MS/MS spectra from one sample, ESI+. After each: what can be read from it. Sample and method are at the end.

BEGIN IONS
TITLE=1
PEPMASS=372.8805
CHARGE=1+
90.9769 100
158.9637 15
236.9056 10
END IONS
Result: Likely inorganic or metal-containing ion. Estimated probability 0.80. tR 6.4 min.

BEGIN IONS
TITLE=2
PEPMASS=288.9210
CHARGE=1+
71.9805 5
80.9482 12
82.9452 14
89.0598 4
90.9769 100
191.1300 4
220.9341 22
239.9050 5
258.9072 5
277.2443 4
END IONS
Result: Likely inorganic or metal-containing ion. Estimated probability 0.80. tR 6.2 min.

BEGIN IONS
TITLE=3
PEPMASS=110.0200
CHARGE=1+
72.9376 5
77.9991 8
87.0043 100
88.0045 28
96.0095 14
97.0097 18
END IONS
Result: Probably not a sample metabolite as such: magnesium adduct ion, MgC2H4N3O+. A better scan would help confirm this. Estimated probability 0.89. tR 6.3 min.

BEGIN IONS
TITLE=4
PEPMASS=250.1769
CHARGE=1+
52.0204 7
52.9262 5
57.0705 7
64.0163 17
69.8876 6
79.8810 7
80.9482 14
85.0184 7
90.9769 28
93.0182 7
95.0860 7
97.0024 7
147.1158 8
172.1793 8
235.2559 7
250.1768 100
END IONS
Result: Tentative composition C13H25NNaO2+. Another ion of the same compound would help confirm this. tR 6.5 min.

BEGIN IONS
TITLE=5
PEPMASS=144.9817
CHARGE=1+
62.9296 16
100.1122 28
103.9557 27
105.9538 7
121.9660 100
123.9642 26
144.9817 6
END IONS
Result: Likely inorganic or metal-containing ion. Estimated probability 0.80. tR 6.3 min.

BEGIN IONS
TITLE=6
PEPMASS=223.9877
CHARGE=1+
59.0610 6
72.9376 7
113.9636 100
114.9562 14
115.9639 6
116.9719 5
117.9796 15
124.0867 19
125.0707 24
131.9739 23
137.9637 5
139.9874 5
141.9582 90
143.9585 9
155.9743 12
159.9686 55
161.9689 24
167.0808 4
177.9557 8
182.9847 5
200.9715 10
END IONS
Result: Likely inorganic or metal-containing ion. Estimated probability 0.80. tR 6.5 min.

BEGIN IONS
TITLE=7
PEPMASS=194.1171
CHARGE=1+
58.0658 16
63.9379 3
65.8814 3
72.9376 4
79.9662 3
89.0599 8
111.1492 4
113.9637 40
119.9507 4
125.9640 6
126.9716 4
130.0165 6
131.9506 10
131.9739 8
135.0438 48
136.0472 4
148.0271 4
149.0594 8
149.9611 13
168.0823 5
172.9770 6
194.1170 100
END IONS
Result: Composition C11H16NO2+; not identified further. A better scan would help confirm this. tR 6.4 min.

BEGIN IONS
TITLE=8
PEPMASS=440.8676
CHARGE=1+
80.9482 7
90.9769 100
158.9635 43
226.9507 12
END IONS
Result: Likely inorganic or metal-containing ion. Estimated probability 0.80. tR 6.2 min.

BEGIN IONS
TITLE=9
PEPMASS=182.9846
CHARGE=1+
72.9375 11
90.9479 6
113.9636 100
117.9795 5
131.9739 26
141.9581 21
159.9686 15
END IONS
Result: Likely inorganic or metal-containing ion. Estimated probability 0.80. tR 6.2 min.

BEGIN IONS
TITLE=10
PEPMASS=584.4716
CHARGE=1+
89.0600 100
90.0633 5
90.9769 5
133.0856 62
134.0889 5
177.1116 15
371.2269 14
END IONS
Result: Tentatively CCCCCCCCCCCCCCOCCOCCOCCOCCOCCOCCOCCOCCO or a related isomer (C30H62O9, [M+NH4]+). Estimated probability 0.59. tR 6.4 min.
Peaks:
- m/z 371.2269 C16H35O9+
- m/z 177.1116 C8H17O4+
- m/z 133.0856 C6H13O3+
- m/z 89.0600 C4H9O2+
Candidates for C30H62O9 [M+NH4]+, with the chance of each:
- CCCCCCCCCCCCCCOCCOCCOCCOCCOCCOCCOCCOCCO 59%
- other 41%

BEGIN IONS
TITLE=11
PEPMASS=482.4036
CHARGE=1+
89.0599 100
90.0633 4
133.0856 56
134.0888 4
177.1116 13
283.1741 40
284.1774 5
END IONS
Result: C25H56NO7+; most likely C25H52O7 as [M+NH4]+. No structure assigned. Estimated probability 0.88. tR 6.2 min.
Peaks:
- m/z 283.1741 C12H27O7+ loss of C13H29N
Candidates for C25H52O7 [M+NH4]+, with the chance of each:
- CCCCCCCCCCCCCOCCOCCOCCOCCOCCOCCO 27%
- CCCCCCCCCCCC(C)OCCOCCOCCOCCOCCOCCO (in silico) 8%
- other 65%

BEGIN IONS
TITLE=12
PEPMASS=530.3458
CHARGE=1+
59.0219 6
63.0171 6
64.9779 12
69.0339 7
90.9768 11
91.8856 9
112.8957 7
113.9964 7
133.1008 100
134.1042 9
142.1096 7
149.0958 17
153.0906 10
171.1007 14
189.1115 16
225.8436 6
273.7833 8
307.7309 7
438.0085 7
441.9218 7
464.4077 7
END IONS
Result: C31H48NO6+; most likely C31H44O6 as [M+NH4]+. No structure assigned. A better scan would help confirm this. Estimated probability 0.80. tR 6.2 min.
Peaks:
- m/z 189.1115 C9H17O4+
- m/z 171.1007 C9H15O3+
- m/z 153.0906 C9H13O2+
- m/z 149.0958 C10H13O+
- m/z 133.1008 C10H13+
- m/z 69.0339 C4H5O+

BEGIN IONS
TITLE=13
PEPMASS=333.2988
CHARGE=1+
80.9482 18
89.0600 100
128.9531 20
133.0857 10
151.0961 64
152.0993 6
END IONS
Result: Ranked ion formulas (unconfirmed): C19H41O4+, score 0.55. If right, neutral C19H40O4, [M+H]+. Fragments with one fitting formula: 133.0857 C6H13O3+, 89.0600 C4H9O2+. Often a marker: 89.0600 (polyethylene glycol unit); isomers are possible. tR 6.3 min.

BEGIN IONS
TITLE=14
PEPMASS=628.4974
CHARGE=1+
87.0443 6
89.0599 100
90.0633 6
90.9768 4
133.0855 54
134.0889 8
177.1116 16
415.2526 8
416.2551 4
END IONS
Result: Tentatively CCCCCCCCCCCCCCOCCOCCOCCOCCOCCOCCOCCOCCOCCO or a related isomer (C32H66O10, [M+NH4]+). Likely class: Organooxygen compounds. Estimated probability 0.64. tR 6.4 min.
Peaks:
- m/z 415.2526 C18H39O10+
- m/z 177.1116 C8H17O4+
- m/z 133.0855 C6H13O3+
- m/z 89.0599 C4H9O2+
- m/z 87.0443 C4H7O2+
Candidates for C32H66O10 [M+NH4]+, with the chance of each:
- CCCCCCCCCCCCCCOCCOCCOCCOCCOCCOCCOCCOCCOCCO 64%
- other 36%

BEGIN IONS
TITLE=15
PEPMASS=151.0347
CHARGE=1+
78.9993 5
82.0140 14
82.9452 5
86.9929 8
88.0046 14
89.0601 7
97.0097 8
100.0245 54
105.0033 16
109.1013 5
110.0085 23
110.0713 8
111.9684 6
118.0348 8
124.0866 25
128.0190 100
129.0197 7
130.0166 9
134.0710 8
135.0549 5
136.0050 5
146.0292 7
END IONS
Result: Probably not a sample metabolite as such: magnesium adduct ion, MgC5H7N2O2+. A better scan would help confirm this. Estimated probability 0.80. tR 6.2 min.

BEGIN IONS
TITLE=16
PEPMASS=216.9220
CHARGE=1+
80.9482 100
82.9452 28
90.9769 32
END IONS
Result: Probably not a sample metabolite as such: salt cluster ion, C2O2ClF3Na3+. Estimated probability 0.97. tR 6.2 min.

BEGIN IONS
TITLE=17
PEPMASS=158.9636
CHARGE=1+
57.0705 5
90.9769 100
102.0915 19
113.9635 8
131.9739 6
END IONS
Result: Likely inorganic or metal-containing ion. A better scan would help confirm this. Estimated probability 0.66. tR 6.4 min.

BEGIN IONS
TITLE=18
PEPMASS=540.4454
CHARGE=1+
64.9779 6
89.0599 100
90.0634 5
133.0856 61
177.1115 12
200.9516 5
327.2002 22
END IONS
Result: Tentatively CCCCCCCCCCCCCCOCCOCCOCCOCCOCCOCCOCCO or a related isomer (C28H58O8, [M+NH4]+). Likely class: Organooxygen compounds. Estimated probability 0.60. tR 6.5 min.
Peaks:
- m/z 327.2002 C14H31O8+
Candidates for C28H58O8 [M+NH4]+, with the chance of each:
- CCCCCCCCCCCCCCOCCOCCOCCOCCOCCOCCOCCO 60%
- other 40%

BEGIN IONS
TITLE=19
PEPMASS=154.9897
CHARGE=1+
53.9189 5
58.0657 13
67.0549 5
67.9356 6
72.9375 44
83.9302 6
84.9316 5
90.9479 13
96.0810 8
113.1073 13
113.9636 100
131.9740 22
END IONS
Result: Likely inorganic or metal-containing ion. Estimated probability 0.80. tR 6.4 min.

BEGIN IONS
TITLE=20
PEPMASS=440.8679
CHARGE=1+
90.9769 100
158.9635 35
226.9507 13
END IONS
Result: Likely inorganic or metal-containing ion. Estimated probability 0.80. tR 6.5 min.

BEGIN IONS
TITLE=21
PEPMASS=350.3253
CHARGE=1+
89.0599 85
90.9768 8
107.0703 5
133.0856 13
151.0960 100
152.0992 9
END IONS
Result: Tentatively 2-[2-(2-tridecoxyethoxy)ethoxy]ethanol, CCCCCCCCCCCCCOCCOCCOCCO or a related isomer (C19H40O4, [M+NH4]+). Likely class: Organooxygen compounds. Estimated probability 0.50. tR 6.2 min.
Peaks:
- m/z 151.0960 C6H15O4+ loss of C13H29N
- m/z 107.0703 C4H11O3+
Candidates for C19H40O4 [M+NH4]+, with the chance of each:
- 2-[2-(2-tridecoxyethoxy)ethoxy]ethanol, CCCCCCCCCCCCCOCCOCCOCCO 50%
- 2-[2-(2-tridecan-2-yloxyethoxy)ethoxy]ethanol, CCCCCCCCCCCC(C)OCCOCCOCCO 9%
- other 41%

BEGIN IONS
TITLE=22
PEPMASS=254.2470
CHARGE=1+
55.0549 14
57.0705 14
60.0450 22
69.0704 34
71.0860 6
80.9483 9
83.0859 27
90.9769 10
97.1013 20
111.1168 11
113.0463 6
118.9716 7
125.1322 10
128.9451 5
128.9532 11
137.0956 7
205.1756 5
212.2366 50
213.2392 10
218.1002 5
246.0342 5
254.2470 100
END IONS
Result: C16H32NO+; most likely C16H31NO as [M+H]+. No structure assigned. Estimated probability 0.78. tR 6.4 min.
Peaks:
- m/z 254.2470 C16H32NO+ (precursor)
- m/z 212.2366 C14H30N+ loss of C2H2O
- m/z 137.0956 C9H13O+ loss of C7H19N
- m/z 125.1322 C9H17+ loss of C7H15NO
- m/z 111.1168 C8H15+ loss of C8H17NO
- m/z 97.1013 C7H13+ loss of C9H19NO
- m/z 83.0859 C6H11+ loss of C10H21NO
- m/z 71.0860 C5H11+ loss of C11H21NO
- m/z 69.0704 C5H9+ loss of C11H23NO
- m/z 60.0450 C2H6NO+ loss of C14H26
- m/z 57.0705 C4H9+ loss of C12H23NO
- m/z 55.0549 C4H7+ loss of C12H25NO

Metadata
Organism: Homo sapiens
MS platform: Q Exactive
Material: blood plasma
Study: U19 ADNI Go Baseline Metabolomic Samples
Tags: plasma
